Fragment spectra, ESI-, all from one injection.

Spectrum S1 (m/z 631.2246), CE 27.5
- mz 59.0138; i 189; id C2H3O2-
- mz 71.0140; i 90; id C3H3O2-
- mz 73.0295; i 170; id C3H5O2-
- mz 75.0089; i 47; id C2H3O3-
- mz 83.0139; i 47; id C4H3O2-
- mz 87.0088; i 268; id C3H3O3-
- mz 101.0246; i 125; id C4H5O3-
- mz 123.0818; i 51; id C8H11O-
- mz 125.0245; i 48; id C6H5O3-
- mz 135.0451; i 41; id C8H7O2-
- mz 145.0296; i 39
- mz 161.0246; i 115; id C9H5O3-
- mz 169.1236; i 111; id C10H17O2-
- mz 223.1705; i 39
- mz 237.0399; i 41
- mz 277.1817; i 94; id C17H25O3-
- mz 295.1560; i 88; id C16H23O5-
- mz 295.1913; i 999
- mz 296.1942; i 68
- mz 297.1713; i 53; id C16H25O5-
- mz 309.2056; i 66
- mz 321.1702; i 84
- mz 337.2021; i 95; id C19H29O5-
- mz 339.1814; i 253; id C18H27O6-
- mz 381.1919; i 36
- mz 543.2455; i 108; id C26H39O12-
Annotation: Likely formula C28H40O16 ([M-H]-, ion C28H39O16-).

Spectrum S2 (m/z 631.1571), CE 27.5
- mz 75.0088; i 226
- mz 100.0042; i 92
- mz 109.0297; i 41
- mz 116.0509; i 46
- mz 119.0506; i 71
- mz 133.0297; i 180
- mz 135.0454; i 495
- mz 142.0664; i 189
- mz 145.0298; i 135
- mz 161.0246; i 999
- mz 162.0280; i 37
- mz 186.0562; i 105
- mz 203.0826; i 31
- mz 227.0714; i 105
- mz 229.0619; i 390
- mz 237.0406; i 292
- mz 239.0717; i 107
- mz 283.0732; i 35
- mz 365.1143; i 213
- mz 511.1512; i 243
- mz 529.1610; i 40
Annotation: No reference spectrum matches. Formula: undetermined. Low-mass fragments fit 142.0664 C10H8N-, 100.0042 C3H2NO3-, 75.0088 C2H3O3-.

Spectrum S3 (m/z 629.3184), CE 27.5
- mz 57.0344; i 38
- mz 59.0138; i 123; id C2H3O2-
- mz 61.9882; i 43
- mz 71.0139; i 73; id C3H3O2-
- mz 75.0085; i 29
- mz 89.0245; i 35
- mz 97.0659; i 121; id C6H9O-
- mz 101.0244; i 63; id C4H5O3-
- mz 123.0819; i 67; id C8H11O-
- mz 125.0973; i 963; id C8H13O-
- mz 126.1009; i 29
- mz 187.0976; i 739; id C9H15O4-
- mz 188.1008; i 31
- mz 223.1335; i 126
- mz 253.0931; i 46; id C9H17O8-
- mz 405.1774; i 65; id C18H29O10-
- mz 423.1874; i 159; id C18H31O11-
- mz 629.3176; i 999; id precursor
Annotation: Ion formula probably C31H49O13-.

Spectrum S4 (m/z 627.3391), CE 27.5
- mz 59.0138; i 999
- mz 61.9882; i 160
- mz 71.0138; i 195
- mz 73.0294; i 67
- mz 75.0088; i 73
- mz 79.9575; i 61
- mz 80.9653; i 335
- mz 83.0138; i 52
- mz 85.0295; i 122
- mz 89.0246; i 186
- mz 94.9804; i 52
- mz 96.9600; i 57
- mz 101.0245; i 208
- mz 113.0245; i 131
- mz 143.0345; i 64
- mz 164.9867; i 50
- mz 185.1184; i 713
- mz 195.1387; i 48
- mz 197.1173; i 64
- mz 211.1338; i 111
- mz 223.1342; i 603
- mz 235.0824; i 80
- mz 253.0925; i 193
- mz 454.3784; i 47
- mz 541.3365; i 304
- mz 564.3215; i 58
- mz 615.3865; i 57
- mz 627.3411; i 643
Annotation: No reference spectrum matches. Formula: undetermined. Low-mass fragments fit 113.0245 C5H5O3-, 101.0245 C4H5O3-, 89.0246 C3H5O3-, 85.0295 C4H5O2-, 83.0138 C4H3O2-, 75.0088 C2H3O3-, 73.0294 C3H5O2-, 71.0138 C3H3O2-, 59.0138 C2H3O2-.

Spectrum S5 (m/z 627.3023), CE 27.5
- mz 59.0138; i 285; id C2H3O2-
- mz 71.0139; i 214; id C3H3O2-
- mz 89.0244; i 116; id C3H5O3-
- mz 101.0244; i 119; id C4H5O3-
- mz 109.0659; i 258; id C7H9O-
- mz 113.0242; i 97; id C5H5O3-
- mz 135.0813; i 123; id C9H11O-
- mz 150.0688; i 450; id C9H10O2-•
- mz 163.0765; i 243; id C10H11O2-
- mz 163.1129; i 134; id C11H15O-
- mz 179.0710; i 115; id C10H11O3-
- mz 179.1080; i 267; id C11H15O2-
- mz 183.1028; i 535; id C10H15O3-
- mz 185.1181; i 259; id C10H17O3-
- mz 207.1028; i 548; id C12H15O3-
- mz 211.1341; i 381; id C12H19O3-
- mz 225.1133; i 306; id C12H17O4-
- mz 253.0923; i 146
- mz 285.2071; i 141; id C16H29O4-
- mz 345.2065; i 122
- mz 355.1909; i 298
- mz 373.2021; i 351; id C22H29O5-
- mz 391.2130; i 210; id C22H31O6-
- mz 464.3125; i 398
- mz 465.3210; i 429
- mz 609.2906; i 999
- mz 610.2943; i 132
- mz 627.2955; i 297
Annotation: The ion is C31H47O13-.

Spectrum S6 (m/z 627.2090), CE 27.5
- mz 59.0138; i 95; id C2H3O2-
- mz 71.0138; i 49; id C3H3O2-
- mz 80.9652; i 139
- mz 83.0139; i 40; id C4H3O2-
- mz 93.0346; i 209; id C6H5O-
- mz 118.9985; i 41; id C3H3O5-
- mz 119.0504; i 97; id C8H7O-
- mz 125.0245; i 52; id C6H5O3-
- mz 131.0504; i 83; id C9H7O-
- mz 133.0659; i 90; id C9H9O-
- mz 145.0293; i 83; id C9H5O2-
- mz 147.0454; i 165; id C9H7O2-
- mz 149.0607; i 50; id C9H9O2-
- mz 159.0450; i 54; id C10H7O2-
- mz 177.0558; i 647; id C10H9O3-
- mz 191.1440; i 52; id C13H19O-
- mz 207.1750; i 41
- mz 211.1337; i 51; id C12H19O3-
- mz 225.0071; i 52
- mz 231.1752; i 147; id C16H23O-
- mz 233.1542; i 52
- mz 265.0354; i 63; id C12H9O7-
- mz 273.1856; i 152
- mz 275.1657; i 70; id C17H23O3-
- mz 293.1762; i 56; id C17H25O4-
- mz 317.1764; i 209; id C19H25O4-
- mz 361.1657; i 999; id C20H25O6-
- mz 362.1681; i 99
Annotation: Ion formula probably C32H35O13-.

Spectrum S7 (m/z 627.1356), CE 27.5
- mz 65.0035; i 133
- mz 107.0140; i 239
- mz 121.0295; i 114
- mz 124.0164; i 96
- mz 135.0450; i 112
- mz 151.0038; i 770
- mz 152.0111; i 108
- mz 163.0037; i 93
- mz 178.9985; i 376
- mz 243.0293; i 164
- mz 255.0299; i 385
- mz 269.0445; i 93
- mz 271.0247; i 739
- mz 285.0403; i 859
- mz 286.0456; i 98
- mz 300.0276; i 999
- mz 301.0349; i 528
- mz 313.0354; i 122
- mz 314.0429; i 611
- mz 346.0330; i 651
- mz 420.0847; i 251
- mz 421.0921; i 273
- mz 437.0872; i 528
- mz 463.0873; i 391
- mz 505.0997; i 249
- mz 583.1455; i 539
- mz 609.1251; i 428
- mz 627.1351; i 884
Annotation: Likely formula C30H28O15 ([M-H]-, ion C30H27O15-).

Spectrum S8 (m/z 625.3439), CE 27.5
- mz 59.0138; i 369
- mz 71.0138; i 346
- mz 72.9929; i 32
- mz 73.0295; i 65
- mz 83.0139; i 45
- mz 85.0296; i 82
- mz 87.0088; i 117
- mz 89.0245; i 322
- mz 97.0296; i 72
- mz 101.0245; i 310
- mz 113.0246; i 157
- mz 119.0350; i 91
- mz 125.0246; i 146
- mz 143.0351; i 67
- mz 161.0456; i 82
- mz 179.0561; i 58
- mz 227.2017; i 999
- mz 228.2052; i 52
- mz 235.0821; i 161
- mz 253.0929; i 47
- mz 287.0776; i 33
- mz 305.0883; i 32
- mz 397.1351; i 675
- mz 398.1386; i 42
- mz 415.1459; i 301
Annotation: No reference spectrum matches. Formula: undetermined. Low-mass fragments fit 125.0246 C6H5O3-, 119.0350 C4H7O4-, 113.0246 C5H5O3-, 101.0245 C4H5O3-, 97.0296 C5H5O2-, 89.0245 C3H5O3-, 87.0088 C3H3O3-, 85.0296 C4H5O2-, 73.0295 C3H5O2-, 71.0138 C3H3O2-, 59.0138 C2H3O2-.

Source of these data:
Study organism: Nephrolepis auriculata
MS platform: Q Exactive
Project: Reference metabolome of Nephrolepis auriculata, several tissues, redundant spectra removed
